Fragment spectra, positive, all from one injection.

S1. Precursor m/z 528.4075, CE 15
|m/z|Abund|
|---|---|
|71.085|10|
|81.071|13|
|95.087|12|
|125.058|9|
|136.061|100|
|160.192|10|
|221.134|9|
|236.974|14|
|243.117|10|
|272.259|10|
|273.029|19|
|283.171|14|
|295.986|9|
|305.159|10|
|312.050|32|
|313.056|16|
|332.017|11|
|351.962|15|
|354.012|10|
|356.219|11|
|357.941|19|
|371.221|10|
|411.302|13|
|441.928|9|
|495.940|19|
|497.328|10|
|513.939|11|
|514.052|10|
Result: Ion formula probably C26H58NO9+. This spectrum alone may not be enough to confirm it. Eluted at 30.5 min.

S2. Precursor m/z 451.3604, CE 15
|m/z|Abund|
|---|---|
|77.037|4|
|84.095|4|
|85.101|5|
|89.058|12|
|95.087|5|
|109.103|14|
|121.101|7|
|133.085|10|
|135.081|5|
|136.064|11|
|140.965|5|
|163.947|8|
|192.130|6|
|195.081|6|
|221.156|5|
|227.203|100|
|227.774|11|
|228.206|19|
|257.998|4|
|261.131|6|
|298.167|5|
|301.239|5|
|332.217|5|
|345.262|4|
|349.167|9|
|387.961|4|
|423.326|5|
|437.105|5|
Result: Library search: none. No formula scored well. Low-mass fragments fit 121.101 C9H13+, 89.058 C4H9O2+. Eluted at 30.6 min.

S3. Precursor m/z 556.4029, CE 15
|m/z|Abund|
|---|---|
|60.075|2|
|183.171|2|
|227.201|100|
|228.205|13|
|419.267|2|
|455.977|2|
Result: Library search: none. Tentative formulas, best first: C34H54NO5+ (score 0.09, explains 77%). Eluted at 30.6 min.

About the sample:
MS platform: Waters SYNAPT G2-S
